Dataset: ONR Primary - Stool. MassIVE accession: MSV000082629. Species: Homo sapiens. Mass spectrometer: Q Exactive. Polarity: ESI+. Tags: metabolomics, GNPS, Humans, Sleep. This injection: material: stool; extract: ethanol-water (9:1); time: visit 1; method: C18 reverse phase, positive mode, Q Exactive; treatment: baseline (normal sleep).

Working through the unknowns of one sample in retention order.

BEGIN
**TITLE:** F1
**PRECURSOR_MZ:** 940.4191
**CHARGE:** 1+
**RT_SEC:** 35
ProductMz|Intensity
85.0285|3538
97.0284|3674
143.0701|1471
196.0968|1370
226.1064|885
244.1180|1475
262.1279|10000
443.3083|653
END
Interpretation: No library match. No formula scored well. Fragments with one fitting formula: 143.0701 C7H11O3+, 97.0284 C5H5O2+, 85.0285 C4H5O2+.

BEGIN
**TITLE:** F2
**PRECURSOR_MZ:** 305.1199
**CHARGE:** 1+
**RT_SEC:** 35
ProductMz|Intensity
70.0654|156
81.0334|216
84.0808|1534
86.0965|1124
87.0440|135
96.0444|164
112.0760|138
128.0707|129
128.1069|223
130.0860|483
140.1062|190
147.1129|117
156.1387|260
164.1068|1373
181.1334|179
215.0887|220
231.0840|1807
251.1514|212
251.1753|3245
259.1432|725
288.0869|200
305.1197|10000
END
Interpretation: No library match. No formula scored well. Fragments with one fitting formula: 130.0860 C6H12NO2+, 96.0444 C5H6NO+, 86.0965 C5H12N+, 84.0808 C5H10N+, 81.0334 C5H5O+.

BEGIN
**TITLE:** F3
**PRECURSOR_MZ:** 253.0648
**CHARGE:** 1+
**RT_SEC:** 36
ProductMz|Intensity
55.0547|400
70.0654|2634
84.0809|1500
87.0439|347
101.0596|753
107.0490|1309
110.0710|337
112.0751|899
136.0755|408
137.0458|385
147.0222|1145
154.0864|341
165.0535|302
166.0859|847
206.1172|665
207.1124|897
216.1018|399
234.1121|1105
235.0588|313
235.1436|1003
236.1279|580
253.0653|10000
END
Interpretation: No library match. No formula scored well. Fragments with one fitting formula: 154.0864 C8H12NO2+, 136.0755 C8H10NO+, 107.0490 C7H7O+, 101.0596 C5H9O2+, 87.0439 C4H7O2+, 84.0809 C5H10N+, 70.0654 C4H8N+, 55.0547 C4H7+.

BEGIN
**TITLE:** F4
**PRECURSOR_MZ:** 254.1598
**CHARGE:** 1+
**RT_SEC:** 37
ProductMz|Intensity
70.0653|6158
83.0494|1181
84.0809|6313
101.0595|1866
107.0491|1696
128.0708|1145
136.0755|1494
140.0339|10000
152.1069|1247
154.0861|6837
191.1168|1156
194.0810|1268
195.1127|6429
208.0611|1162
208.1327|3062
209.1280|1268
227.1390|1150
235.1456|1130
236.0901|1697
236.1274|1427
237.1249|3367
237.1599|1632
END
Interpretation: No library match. No formula scored well.

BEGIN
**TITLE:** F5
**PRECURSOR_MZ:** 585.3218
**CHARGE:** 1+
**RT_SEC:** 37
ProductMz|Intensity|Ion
64.9831|332|
84.0808|4421|C5H10N+
85.0285|484|C4H5O2+
88.0436|404|
126.0914|3809|C7H12NO+
145.1330|720|C7H17N2O+
156.1396|435|
157.1330|518|C8H17N2O+
161.0549|410|C5H9N2O4+
223.1438|10000|C12H19N2O2+
253.1550|851|C13H21N2O3+
289.1791|626|C18H25O3+
460.1588|566|
END
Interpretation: Tentative composition C25H49N2O13+. Confidence 0.77.

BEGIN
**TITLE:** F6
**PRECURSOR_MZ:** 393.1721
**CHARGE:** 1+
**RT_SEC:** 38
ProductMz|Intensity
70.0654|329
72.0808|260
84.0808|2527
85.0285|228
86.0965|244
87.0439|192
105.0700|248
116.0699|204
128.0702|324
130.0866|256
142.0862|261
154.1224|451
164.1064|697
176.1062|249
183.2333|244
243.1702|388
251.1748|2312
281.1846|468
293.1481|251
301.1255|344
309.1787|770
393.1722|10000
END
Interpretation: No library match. No formula scored well. Fragments with one fitting formula: 154.1224 C9H16NO+, 142.0862 C7H12NO2+, 130.0866 C6H12NO2+, 128.0702 C6H10NO2+, 105.0700 C8H9+, 87.0439 C4H7O2+, 86.0965 C5H12N+, 85.0285 C4H5O2+, 84.0808 C5H10N+, 72.0808 C4H10N+, 70.0654 C4H8N+.

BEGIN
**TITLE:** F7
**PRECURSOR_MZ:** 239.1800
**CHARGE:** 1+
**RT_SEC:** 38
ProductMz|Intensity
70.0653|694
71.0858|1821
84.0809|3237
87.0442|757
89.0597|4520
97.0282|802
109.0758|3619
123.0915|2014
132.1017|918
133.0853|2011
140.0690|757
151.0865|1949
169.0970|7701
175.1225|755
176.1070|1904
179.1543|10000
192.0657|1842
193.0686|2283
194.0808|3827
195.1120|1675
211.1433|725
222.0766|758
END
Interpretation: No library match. No formula scored well.

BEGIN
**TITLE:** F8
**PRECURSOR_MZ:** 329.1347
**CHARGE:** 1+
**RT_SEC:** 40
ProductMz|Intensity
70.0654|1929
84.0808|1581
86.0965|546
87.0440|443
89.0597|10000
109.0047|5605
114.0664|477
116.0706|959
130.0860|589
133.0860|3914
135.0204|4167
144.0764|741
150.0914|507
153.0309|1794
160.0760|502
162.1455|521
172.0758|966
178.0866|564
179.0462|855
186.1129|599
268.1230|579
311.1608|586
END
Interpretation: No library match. No formula scored well. Fragments with one fitting formula: 150.0914 C9H12NO+, 144.0764 C5H10N3O2+, 130.0860 C6H12NO2+, 116.0706 C5H10NO2+, 89.0597 C4H9O2+, 86.0965 C5H12N+, 84.0808 C5H10N+, 70.0654 C4H8N+.

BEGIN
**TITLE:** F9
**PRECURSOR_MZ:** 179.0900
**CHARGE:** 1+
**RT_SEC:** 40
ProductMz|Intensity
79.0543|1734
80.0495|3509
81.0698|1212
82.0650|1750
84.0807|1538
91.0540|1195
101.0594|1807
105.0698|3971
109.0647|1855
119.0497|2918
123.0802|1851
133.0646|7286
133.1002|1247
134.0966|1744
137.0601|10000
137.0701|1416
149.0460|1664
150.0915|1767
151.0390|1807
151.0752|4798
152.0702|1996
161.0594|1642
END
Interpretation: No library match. No formula scored well. Fragments with one fitting formula: 105.0698 C8H9+, 101.0594 C5H9O2+, 91.0540 C7H7+, 84.0807 C5H10N+, 82.0650 C5H8N+, 81.0698 C6H9+, 80.0495 C5H6N+, 79.0543 C6H7+.

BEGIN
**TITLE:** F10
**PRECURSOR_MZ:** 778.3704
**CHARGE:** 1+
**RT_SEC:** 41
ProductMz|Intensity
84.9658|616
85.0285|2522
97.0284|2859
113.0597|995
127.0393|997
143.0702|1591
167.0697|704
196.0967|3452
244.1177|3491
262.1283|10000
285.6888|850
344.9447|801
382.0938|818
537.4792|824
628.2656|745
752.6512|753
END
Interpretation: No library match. No formula scored well. Fragments with one fitting formula: 143.0702 C7H11O3+, 127.0393 C6H7O3+, 113.0597 C6H9O2+, 97.0284 C5H5O2+, 85.0285 C4H5O2+.

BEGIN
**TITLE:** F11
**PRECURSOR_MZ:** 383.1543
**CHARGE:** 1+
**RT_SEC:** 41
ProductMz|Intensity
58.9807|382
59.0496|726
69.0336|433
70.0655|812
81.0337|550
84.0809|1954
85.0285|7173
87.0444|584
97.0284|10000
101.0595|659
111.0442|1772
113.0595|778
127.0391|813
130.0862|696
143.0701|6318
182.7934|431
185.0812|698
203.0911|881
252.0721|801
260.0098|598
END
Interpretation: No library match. No formula scored well. Fragments with one fitting formula: 143.0701 C7H11O3+, 130.0862 C6H12NO2+, 127.0391 C6H7O3+, 113.0595 C6H9O2+, 111.0442 C6H7O2+, 101.0595 C5H9O2+, 97.0284 C5H5O2+, 87.0444 C4H7O2+, 85.0285 C4H5O2+, 84.0809 C5H10N+, 81.0337 C5H5O+, 70.0655 C4H8N+, 59.0496 C3H7O+.

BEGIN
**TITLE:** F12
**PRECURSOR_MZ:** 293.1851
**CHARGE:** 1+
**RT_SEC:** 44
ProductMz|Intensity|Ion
70.0654|10000|C4H8N+
84.0809|1735|C5H10N+
86.0964|471|C5H12N+
87.0441|842|C4H7O2+
94.0652|535|C6H8N+
112.0868|4653|
130.0863|1370|C6H12NO2+
188.0703|529|
248.1271|233|
275.1493|309|
293.1863|3044|precursor
END
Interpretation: Tentative composition C16H25N2O3+. Confidence 0.54.

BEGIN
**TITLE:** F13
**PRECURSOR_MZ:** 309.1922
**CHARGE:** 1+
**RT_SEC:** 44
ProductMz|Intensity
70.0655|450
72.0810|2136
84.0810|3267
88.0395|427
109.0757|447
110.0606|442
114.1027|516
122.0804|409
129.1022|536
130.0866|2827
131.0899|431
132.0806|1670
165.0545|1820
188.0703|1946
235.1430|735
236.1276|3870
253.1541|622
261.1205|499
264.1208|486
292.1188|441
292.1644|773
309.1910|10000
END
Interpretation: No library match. Formula candidates: C15H25N4O3+ (76% of fragment height). The first would be C15H24N4O3 as [M+H]+. Under C15H25N4O3+: fragment formulas: 292.1644 C15H22N3O3+, 253.1541 C13H21N2O3+, 236.1276 C13H18NO3+, 235.1430 C13H19N2O2+, 165.0545 C9H9O3+, 132.0806 C9H10N+, 130.0866 C6H12NO2+, 129.1022 C6H13N2O+, 122.0804 C4H12NO3+, 114.1027 C5H12N3+, 110.0606 C6H8NO+, 109.0757 C6H9N2+, 88.0395 C3H6NO2+, 84.0810 C5H10N+, 72.0810 C4H10N+, 70.0655 C4H8N+.

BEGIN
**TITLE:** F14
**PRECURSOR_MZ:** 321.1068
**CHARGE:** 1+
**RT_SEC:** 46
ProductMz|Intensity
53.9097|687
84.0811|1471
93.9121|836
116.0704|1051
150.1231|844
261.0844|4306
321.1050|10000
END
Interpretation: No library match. No formula scored well. Fragments with one fitting formula: 150.1231 C5H16N3O2+, 116.0704 C5H10NO2+, 84.0811 C5H10N+.

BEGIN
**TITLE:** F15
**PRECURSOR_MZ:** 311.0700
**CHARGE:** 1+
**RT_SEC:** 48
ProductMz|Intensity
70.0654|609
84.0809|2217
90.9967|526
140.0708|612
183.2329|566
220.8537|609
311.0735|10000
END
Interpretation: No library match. No formula scored well. Fragments with one fitting formula: 140.0708 C7H10NO2+, 84.0809 C5H10N+, 70.0654 C4H8N+.
